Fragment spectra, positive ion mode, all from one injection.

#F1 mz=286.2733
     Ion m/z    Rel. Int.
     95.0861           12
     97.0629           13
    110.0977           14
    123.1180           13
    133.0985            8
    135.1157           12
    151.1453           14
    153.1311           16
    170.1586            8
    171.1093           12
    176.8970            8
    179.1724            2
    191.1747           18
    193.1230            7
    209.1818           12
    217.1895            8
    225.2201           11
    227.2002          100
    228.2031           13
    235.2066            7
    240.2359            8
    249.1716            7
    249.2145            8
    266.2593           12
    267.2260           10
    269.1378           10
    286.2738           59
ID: Ion formula C17H36NO2+; adduct and structure open. Retention time: 388 s.

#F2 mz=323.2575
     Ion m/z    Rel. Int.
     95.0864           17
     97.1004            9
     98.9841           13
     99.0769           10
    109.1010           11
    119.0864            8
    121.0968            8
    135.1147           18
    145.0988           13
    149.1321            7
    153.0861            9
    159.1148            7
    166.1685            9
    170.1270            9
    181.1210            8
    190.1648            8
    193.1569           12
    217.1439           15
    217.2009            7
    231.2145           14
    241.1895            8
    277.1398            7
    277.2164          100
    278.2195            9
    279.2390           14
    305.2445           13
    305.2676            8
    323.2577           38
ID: Ion formula C20H35O3+; adduct and structure open. Retention time: 388 s.

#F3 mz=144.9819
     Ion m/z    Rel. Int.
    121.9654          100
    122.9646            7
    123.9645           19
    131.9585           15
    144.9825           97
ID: Likely inorganic or metal-containing ion. Retention time: 388 s.

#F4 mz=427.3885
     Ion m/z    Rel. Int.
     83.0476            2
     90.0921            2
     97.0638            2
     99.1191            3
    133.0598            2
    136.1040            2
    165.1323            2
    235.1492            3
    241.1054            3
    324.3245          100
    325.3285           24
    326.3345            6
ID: Tentatively carboxymethyl-dimethyl-[3-(octadecanoylamino)propyl]azanium, CCCCCCCCCCCCCCCCCC(=O)NCCC[N+](C)(C)CC(=O)[O-] or a related isomer (C25H50N2O3, [M+H]+). Retention time: 389 s.
Possible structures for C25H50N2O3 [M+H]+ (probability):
- carboxymethyl-dimethyl-[3-(octadecanoylamino)propyl]azanium, CCCCCCCCCCCCCCCCCC(=O)NCCC[N+](C)(C)CC(=O)[O-] 0.57
- none of these 0.43
Peak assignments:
- 324.3245 C21H42NO+ loss of C4H9NO2

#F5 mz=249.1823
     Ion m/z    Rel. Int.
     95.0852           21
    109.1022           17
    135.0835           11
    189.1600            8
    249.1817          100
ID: Tentative composition C14H26NaO2+. Retention time: 389 s.
Possible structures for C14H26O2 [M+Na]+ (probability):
- delta-Tetradecalactone, CCCCCCCCCC1CCCC(=O)O1 0.32
- none of these 0.68
Peak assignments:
- 95.0852 C7H11+ loss of C7H15NaO2
- 249.1817 C14H26NaO2+ precursor

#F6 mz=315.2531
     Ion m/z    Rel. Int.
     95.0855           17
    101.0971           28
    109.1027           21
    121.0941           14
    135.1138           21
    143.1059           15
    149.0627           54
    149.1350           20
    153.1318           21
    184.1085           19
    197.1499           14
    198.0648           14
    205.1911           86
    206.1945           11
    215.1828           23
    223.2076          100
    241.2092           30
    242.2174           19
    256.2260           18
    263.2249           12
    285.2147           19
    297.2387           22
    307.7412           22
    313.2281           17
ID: Tentative composition C18H35O4+. Much of the strong signal is not assigned to this ion. Retention time: 389 s.

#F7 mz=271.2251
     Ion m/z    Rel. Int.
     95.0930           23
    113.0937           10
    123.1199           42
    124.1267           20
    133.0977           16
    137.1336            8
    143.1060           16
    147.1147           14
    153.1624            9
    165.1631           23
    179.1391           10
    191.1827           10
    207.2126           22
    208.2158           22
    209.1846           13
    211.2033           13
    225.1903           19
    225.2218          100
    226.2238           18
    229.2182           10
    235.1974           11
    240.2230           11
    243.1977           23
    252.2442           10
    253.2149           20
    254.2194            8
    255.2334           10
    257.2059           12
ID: Ion formula C16H31O3+; adduct and structure open. This scan alone may not settle the call. Retention time: 390 s.

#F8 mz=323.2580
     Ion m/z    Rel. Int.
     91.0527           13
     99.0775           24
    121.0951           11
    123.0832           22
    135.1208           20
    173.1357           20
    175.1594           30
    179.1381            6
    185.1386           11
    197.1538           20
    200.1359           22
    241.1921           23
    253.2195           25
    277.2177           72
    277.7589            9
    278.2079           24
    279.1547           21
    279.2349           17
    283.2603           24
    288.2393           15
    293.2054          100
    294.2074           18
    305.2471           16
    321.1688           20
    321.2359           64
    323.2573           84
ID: Tentative composition C20H35O3+. This scan alone may not settle the call. Much of the strong signal is not assigned to this ion. Retention time: 390 s.

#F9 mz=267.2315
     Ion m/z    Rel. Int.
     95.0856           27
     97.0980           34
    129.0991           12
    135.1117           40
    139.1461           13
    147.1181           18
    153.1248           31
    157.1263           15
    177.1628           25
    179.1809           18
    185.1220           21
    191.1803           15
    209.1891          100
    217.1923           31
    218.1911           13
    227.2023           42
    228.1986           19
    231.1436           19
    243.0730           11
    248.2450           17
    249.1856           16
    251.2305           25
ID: Tentatively the lipid FA 16:2 methyl ester (C17H30O2, [M+H]+). Retention time: 391 s.

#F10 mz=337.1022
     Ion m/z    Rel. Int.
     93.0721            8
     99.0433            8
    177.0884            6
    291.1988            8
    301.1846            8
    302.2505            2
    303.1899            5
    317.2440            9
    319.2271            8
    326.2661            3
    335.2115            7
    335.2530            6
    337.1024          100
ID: Tentative composition C18H18NaO5+. Another ion of the same compound would help confirm this. Retention time: 391 s.

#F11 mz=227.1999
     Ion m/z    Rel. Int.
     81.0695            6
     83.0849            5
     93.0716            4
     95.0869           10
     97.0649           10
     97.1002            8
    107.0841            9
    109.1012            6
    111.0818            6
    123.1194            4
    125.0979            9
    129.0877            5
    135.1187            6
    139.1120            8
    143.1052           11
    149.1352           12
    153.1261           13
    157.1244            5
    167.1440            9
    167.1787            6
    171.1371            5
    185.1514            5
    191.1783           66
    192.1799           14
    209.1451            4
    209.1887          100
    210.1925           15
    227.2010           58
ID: Tentatively delta-Tetradecalactone, CCCCCCCCCC1CCCC(=O)O1 or a related isomer (C14H26O2, [M+H]+). Retention time: 391 s.
Possible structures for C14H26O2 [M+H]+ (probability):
- delta-Tetradecalactone, CCCCCCCCCC1CCCC(=O)O1 0.36
- gamma-Tetradecalactone, CCCCCCCCCCC1CCC(=O)O1 0.07
- 8-heptyloxocan-2-one, CCCCCCCC1CCCCCC(=O)O1 0.04
- none of these 0.53
Peak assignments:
- 81.0695 C6H9+ loss of C8H18O2
- 83.0849 C6H11+ loss of C8H16O2
- 97.0649 C6H9O+ loss of C8H18O
- 97.1002 C7H13+ loss of C7H14O2
- 109.1012 C8H13+ loss of C6H14O2
- 139.1120 C9H15O+ loss of C5H12O
- 143.1052 C8H15O2+ loss of C6H12
- 153.1261 C10H17O+ loss of C4H10O
- 167.1787 C12H23+ loss of C2H4O2
- 171.1371 C10H19O2+ loss of C4H8
- 191.1783 C14H23+ loss of 2 H2O
- 209.1887 C14H25O+ loss of H2O
- 227.2010 C14H27O2+ precursor

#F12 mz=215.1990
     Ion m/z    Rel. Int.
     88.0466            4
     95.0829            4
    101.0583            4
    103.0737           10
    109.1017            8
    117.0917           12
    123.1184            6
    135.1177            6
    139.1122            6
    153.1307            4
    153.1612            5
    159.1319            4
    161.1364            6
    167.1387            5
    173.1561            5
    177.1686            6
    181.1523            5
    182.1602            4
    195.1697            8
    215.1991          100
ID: Ion formula C13H27O2+; adduct and structure open. This scan alone may not settle the call. Retention time: 392 s.

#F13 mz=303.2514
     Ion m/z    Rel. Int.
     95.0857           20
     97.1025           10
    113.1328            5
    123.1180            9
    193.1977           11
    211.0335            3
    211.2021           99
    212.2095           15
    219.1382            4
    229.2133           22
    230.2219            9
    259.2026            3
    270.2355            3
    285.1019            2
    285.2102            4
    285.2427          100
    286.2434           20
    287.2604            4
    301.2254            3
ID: Ion formula C17H35O4+; adduct and structure open. This scan alone may not settle the call. Much of the strong signal is not assigned to this ion. Retention time: 392 s.

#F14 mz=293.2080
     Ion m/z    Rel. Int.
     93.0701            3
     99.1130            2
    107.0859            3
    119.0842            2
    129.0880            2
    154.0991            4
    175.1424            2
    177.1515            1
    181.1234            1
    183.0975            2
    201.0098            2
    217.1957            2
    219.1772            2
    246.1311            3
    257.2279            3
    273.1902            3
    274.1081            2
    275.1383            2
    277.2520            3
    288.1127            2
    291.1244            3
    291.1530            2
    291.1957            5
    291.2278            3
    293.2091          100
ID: Tentative composition C16H30NaO3+. Another ion of the same compound would help confirm this. Retention time: 392 s.

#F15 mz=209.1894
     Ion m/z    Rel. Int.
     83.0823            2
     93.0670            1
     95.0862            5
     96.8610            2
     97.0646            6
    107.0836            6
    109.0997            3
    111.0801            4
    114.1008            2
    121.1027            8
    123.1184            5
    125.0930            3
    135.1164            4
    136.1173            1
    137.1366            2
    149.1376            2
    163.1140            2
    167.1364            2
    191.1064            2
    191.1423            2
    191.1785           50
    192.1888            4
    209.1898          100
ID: Ion C14H25O+, likely [M+H-H2O]+ of C14H26O2; structure open. This scan alone may not settle the call. Retention time: 393 s.
Peak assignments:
- 97.0646 C6H9O+ loss of C8H16
- 111.0801 C7H11O+ loss of C7H14
- 135.1164 C10H15+ loss of C4H10O
- 191.1785 C14H23+ loss of H2O
- 209.1898 C14H25O+ precursor

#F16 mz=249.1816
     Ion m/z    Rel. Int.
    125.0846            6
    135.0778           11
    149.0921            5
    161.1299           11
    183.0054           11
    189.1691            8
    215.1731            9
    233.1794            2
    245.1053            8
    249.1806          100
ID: Tentative composition C14H26NaO2+. This scan alone may not settle the call. Retention time: 393 s.

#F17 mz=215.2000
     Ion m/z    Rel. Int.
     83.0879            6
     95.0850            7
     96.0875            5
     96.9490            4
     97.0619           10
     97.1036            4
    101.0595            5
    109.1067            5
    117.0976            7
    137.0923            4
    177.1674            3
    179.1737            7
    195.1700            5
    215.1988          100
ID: Ion formula C13H27O2+; adduct and structure open. This scan alone may not settle the call. Retention time: 394 s.

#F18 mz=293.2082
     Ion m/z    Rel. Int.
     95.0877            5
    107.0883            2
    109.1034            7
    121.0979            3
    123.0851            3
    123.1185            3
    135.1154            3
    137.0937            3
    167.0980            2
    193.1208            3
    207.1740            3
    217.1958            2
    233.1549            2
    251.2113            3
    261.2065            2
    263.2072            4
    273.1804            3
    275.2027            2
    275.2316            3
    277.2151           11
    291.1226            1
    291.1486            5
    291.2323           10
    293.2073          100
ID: Ion formula C16H30NaO3+; adduct and structure open. Another ion of the same compound would help confirm this. Retention time: 395 s.

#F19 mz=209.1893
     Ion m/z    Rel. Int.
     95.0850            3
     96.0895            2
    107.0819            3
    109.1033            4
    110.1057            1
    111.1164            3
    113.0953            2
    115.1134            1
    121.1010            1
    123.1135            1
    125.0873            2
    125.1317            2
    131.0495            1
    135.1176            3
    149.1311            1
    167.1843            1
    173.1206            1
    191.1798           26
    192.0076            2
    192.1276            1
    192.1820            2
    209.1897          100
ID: Ion formula C14H25O+; adduct and structure open. This scan alone may not settle the call. Retention time: 396 s.
Peak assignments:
- 95.0850 C7H11+ loss of C7H14O
- 111.1164 C8H15+ loss of C6H10O
- 113.0953 C7H13O+ loss of C7H12
- 121.1010 C9H13+ loss of C5H12O
- 125.1317 C9H17+ loss of C5H8O
- 191.1798 C14H23+ loss of H2O
- 209.1897 C14H25O+ precursor

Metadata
Sample origin: Homo sapiens
MS platform: maXis
Preparation in this study: Skin swabs from face locations; LC-MS/MS on a maXis QTOF instrument.
Study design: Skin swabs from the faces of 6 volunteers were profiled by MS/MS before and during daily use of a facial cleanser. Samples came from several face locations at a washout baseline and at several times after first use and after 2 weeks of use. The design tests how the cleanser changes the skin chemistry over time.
Time: day 1, 24 hours after first use
Treatment: Colgate facial cleanser
Material: facial skin swab
Project: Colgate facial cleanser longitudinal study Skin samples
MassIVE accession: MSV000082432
